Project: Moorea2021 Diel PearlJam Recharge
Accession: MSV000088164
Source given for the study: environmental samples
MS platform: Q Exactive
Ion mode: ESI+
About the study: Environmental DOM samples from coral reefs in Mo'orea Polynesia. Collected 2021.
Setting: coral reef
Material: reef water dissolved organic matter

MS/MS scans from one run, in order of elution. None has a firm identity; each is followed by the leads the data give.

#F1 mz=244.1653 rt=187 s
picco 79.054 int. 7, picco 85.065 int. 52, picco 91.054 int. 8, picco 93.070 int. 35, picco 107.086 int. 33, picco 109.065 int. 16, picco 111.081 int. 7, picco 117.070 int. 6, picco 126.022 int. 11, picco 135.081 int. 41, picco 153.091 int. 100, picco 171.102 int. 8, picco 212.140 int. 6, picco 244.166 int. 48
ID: By mass alone: 171.102 C9H15O3+, 153.091 C9H13O2+, 135.081 C9H11O+, 109.065 C7H9O+, 107.086 C8H11+, 93.070 C7H9+, 85.065 C5H9O+, 79.054 C6H7+. Ranked ion formulas (unconfirmed): C11H22N3O3+ (score 0.22, explains 93%). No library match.

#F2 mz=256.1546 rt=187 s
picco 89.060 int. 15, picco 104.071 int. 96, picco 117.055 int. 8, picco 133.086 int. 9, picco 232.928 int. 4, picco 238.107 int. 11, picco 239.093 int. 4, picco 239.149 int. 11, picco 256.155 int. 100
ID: Ion formula probably C13H22NO4+. This scan alone may not settle the call.

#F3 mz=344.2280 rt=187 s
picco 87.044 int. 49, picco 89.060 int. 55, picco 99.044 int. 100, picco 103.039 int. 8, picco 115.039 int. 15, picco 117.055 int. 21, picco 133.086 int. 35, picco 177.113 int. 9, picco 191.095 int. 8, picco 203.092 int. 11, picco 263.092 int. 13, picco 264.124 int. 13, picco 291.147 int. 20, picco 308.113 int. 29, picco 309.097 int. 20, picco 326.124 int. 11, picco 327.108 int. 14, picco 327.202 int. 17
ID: Precursor loses NH3 to 327.202. [M+NH4]+ of C14H30O8; best candidate, uncertain: heptaethylene glycol, OCCOCCOCCOCCOCCOCCOCCO. Class: Organooxygen compounds.
Candidates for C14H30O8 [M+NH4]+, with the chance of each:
- heptaethylene glycol, OCCOCCOCCOCCOCCOCCOCCO, p=0.62
- CC(C)OCCOCC(COCCO)(OCCO)OCCO, p=0.04
- other, p=0.34

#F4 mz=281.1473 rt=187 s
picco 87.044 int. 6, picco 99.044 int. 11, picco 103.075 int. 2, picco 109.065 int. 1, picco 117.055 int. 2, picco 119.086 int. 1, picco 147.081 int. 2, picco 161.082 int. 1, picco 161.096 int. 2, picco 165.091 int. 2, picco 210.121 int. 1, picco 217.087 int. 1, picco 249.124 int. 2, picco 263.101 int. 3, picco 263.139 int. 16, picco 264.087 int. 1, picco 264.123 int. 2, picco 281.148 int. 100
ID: Ion formula probably C12H22N2NaO4+. This scan alone may not settle the call.

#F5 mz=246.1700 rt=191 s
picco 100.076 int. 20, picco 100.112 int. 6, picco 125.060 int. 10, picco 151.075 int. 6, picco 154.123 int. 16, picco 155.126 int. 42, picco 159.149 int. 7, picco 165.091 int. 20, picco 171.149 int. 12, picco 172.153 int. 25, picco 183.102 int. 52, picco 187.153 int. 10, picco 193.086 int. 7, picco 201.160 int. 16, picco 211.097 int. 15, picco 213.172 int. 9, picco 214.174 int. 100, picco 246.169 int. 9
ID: Ion formula C12H24NO4+; adduct and structure open.

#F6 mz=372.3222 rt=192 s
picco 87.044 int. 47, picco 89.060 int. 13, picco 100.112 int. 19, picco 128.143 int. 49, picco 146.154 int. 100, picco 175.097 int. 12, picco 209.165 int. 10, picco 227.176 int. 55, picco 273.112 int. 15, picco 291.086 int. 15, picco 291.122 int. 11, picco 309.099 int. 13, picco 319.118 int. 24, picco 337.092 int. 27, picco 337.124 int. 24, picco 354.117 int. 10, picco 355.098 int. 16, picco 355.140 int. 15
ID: By mass alone: 146.154 C8H20NO+, 128.143 C8H18N+, 100.112 C6H14N+, 89.060 C4H9O2+, 87.044 C4H7O2+. Ranked ion formulas (unconfirmed): C20H42N3O3+ (score 0.19, explains 42%). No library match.

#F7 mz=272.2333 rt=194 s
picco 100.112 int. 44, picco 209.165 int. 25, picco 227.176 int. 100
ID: Precursor loses C2H7N to 227.176. Ion formula probably C14H30N3O2+. This scan alone may not settle the call.

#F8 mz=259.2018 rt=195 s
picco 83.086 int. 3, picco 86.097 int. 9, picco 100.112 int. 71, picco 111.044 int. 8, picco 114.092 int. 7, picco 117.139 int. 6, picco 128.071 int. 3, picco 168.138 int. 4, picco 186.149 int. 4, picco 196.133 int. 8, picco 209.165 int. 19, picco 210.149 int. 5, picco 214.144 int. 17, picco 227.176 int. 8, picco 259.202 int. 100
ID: Precursor loses CH4O to 227.176, C2H7N to 214.144. Peaks explained: 214.144 C11H20NO3+, 209.165 C12H21N2O+, 100.112 C6H14N+, 86.097 C5H12N+. [M+H]+ of C13H26N2O3; a weak lead is 7-(6-aminohexylamino)-7-oxoheptanoic acid, NCCCCCCNC(=O)CCCCCC(=O)O or something close to it. Class: Fatty Acyls.
Candidates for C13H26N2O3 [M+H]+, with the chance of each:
- 7-(6-aminohexylamino)-7-oxoheptanoic acid, NCCCCCCNC(=O)CCCCCC(=O)O, p=0.22
- other, p=0.78

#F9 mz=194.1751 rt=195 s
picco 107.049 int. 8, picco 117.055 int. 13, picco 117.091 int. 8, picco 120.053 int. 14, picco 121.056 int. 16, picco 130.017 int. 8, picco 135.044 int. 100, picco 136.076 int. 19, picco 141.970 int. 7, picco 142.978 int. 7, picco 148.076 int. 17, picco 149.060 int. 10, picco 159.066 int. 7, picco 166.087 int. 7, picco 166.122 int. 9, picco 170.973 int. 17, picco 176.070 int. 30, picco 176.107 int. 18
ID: No formula scored well. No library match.

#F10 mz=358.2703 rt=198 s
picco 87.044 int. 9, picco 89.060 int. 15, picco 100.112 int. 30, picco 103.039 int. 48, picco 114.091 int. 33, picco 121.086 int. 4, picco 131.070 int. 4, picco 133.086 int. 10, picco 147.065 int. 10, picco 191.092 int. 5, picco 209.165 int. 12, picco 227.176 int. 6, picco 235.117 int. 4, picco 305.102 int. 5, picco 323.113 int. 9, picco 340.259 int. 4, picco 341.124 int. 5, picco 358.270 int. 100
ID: [M+H]+ of C18H35N3O4; a weak lead is 6-[6-(6-aminohexanoylamino)hexanoylamino]hexanoic acid, NCCCCCC(=O)NCCCCCC(=O)NCCCCCC(=O)O or something close to it.
Candidates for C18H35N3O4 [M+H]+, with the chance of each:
- 6-[6-(6-aminohexanoylamino)hexanoylamino]hexanoic acid, NCCCCCC(=O)NCCCCCC(=O)NCCCCCC(=O)O, p=0.27
- other, p=0.73

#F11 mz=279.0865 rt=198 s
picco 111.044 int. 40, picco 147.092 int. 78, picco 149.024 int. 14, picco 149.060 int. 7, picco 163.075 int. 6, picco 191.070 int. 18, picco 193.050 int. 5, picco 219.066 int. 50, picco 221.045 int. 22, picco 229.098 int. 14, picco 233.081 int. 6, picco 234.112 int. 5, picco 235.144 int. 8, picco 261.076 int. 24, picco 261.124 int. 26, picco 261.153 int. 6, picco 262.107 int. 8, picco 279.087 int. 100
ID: Precursor loses H2O to 261.076, C2H4O2 to 219.066. Ion formula probably C14H15O6+.

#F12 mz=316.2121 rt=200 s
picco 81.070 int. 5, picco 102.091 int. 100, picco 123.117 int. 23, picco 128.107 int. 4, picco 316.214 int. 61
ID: Likely formula C16H29NO5 ([M+H]+, ion C16H30NO5+).

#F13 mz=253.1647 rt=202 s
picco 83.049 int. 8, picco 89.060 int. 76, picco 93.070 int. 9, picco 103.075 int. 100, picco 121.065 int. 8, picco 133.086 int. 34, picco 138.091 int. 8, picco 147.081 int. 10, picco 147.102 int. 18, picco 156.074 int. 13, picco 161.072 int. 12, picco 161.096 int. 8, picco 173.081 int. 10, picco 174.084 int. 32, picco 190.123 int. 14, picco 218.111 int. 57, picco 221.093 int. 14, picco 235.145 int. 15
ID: Fragment formulas: 133.086 C6H13O3+, 103.075 C5H11O2+, 89.060 C4H9O2+. [M+H]+ of C11H24O6; a weak lead is 2,5,8,11,14-Pentaoxahexadecan-16-ol, COCCOCCOCCOCCOCCO or something close to it.
Candidates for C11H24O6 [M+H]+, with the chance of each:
- 2,5,8,11,14-Pentaoxahexadecan-16-ol, COCCOCCOCCOCCOCCO, p=0.39
- other, p=0.61

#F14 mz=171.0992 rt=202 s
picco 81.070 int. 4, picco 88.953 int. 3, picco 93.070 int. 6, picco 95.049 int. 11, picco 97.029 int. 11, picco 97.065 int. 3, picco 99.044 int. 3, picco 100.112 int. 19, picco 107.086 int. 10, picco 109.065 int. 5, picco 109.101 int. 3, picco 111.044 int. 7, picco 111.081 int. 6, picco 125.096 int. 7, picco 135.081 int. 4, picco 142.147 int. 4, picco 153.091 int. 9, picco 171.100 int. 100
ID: Ion formula probably C7H16NaO3+. This ion alone may not settle the call.

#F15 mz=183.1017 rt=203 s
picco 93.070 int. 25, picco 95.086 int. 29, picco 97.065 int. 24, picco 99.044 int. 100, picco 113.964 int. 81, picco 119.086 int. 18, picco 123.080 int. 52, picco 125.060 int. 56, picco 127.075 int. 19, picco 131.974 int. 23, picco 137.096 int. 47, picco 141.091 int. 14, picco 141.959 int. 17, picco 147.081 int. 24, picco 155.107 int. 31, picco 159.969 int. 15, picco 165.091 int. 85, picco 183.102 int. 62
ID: Precursor loses H2O to 165.091, CO to 155.107, CH2O2 to 137.096, C2H4O2 to 123.080. Likely formula C10H14O3 ([M+H]+, ion C10H15O3+).

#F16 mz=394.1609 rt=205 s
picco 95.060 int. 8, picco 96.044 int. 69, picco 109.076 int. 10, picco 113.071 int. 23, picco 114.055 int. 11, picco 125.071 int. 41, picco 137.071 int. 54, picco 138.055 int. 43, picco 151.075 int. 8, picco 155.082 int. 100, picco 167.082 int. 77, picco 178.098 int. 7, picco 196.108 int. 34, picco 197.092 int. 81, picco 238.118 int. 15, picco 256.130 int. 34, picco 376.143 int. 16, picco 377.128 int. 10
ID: Peaks explained: 197.092 C9H13N2O3+, 155.082 C7H11N2O2+. Ion formula probably C18H24N3O7+.

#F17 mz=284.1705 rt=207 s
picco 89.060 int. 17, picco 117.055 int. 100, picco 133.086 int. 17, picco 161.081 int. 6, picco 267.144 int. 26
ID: Precursor loses NH3 to 267.144. Main product ions: 267.144 C11H23O7+, 117.055 C5H9O3+. [M+NH4]+ of C11H22O7; best candidate, uncertain: COC(=O)COCCOCCOCCOCCO. Class: Carboxylic acids and derivatives.
Candidates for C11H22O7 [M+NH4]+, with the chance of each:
- COC(=O)COCCOCCOCCOCCO, p=0.69
- other, p=0.31

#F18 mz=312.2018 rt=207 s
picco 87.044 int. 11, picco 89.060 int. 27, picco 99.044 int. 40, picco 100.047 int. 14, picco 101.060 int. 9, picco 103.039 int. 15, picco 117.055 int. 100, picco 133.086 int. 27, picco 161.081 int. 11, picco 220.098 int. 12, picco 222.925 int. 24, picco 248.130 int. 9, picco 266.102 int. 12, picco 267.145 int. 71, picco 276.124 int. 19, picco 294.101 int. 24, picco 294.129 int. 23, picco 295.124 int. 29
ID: Precursor loses C2H7N to 267.145. Likely formula C13H26O7 ([M+NH4]+, ion C13H30NO7+). This scan alone may not settle the call.
Candidates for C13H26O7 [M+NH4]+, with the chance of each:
- CCOCCOCCOCCOCCOCC(=O)OC, p=0.07
- CCOC(=O)CCOCCOCCOCCOCCO, p=0.07
- other, p=0.86

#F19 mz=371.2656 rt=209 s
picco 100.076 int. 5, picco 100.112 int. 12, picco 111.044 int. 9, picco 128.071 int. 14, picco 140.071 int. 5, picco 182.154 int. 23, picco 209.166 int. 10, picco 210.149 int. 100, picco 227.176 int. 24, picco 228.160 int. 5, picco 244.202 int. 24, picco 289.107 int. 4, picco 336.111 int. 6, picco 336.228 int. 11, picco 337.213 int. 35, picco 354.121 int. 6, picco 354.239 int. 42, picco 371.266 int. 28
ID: Precursor loses NH3 to 354.239, H2O + NH3 to 336.228. Fragments: 354.239 C18H32N3O4+, 244.202 C12H26N3O2+, 227.176 C12H23N2O2+, 210.149 C12H20NO2+, 182.154 C11H20NO+, 128.071 C6H10NO2+. [M+H]+ of C18H34N4O4, probably N'-[6-[(6-amino-6-oxohexanoyl)amino]hexyl]hexanediamide, NC(=O)CCCCC(=O)NCCCCCCNC(=O)CCCCC(N)=O.
Candidates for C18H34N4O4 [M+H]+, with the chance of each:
- N'-[6-[(6-amino-6-oxohexanoyl)amino]hexyl]hexanediamide, NC(=O)CCCCC(=O)NCCCCCCNC(=O)CCCCC(N)=O, p=0.75
- other, p=0.25

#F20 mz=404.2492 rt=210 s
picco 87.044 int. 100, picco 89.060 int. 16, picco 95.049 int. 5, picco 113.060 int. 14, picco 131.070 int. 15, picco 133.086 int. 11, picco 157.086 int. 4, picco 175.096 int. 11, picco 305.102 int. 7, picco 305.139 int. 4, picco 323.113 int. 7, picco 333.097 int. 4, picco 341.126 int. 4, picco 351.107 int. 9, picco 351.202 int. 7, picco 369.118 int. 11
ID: Ion formula probably C16H38NO10+. This ion alone may not settle the call.

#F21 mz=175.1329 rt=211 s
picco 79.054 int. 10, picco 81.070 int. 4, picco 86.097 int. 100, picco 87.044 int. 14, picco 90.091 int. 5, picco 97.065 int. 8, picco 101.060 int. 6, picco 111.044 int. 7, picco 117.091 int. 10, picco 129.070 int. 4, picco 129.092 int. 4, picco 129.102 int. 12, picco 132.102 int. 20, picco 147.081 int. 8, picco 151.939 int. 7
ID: By mass alone: 132.102 C6H14NO2+, 129.102 C6H13N2O+, 117.091 C6H13O2+, 101.060 C5H9O2+, 87.044 C4H7O2+. No formula scored well. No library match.

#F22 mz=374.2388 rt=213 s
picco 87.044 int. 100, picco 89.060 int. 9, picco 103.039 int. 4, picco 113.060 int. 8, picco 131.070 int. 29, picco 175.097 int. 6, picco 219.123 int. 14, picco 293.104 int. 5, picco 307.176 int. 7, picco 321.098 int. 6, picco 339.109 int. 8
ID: By mass alone: 131.070 C6H11O3+, 113.060 C6H9O2+, 89.060 C4H9O2+, 87.044 C4H7O2+. No formula scored well. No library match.

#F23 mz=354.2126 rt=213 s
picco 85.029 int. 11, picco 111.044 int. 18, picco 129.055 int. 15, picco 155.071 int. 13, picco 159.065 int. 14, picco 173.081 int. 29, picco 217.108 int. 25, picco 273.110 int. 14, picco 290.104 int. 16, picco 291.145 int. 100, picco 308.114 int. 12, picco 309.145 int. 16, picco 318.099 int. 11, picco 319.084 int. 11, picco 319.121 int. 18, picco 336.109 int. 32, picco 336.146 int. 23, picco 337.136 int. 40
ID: Likely formula C15H28O8 ([M+NH4]+, ion C15H32NO8+).

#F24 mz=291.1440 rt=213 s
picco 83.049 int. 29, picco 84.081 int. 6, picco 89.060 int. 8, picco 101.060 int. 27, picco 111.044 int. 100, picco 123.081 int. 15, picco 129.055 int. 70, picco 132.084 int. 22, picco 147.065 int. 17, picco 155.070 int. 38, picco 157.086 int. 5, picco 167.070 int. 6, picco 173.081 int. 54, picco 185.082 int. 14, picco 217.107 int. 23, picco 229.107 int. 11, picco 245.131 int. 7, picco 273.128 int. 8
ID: Ranked ion formulas (unconfirmed): C13H23O7+ (score 0.84, explains 83%). Top candidate: [M+H]+ of C13H22O7. If C13H23O7+: fragment formulas: 173.081 C8H13O4+, 129.055 C6H9O3+, 111.044 C6H7O2+. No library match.

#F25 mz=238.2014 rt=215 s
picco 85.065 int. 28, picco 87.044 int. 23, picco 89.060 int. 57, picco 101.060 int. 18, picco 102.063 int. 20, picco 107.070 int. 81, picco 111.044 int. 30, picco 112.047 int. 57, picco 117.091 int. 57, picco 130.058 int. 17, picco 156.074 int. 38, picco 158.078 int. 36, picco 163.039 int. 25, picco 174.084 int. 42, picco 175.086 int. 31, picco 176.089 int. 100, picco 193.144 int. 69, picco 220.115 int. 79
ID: Precursor loses C2H7N to 193.144. Assigned ions: 193.144 C9H21O4+, 117.091 C6H13O2+, 107.070 C4H11O3+, 89.060 C4H9O2+, 87.044 C4H7O2+, 85.065 C5H9O+. Likely formula C11H24O4 ([M+NH4]+, ion C11H28NO4+). Much of the strong signal is not assigned to this ion.
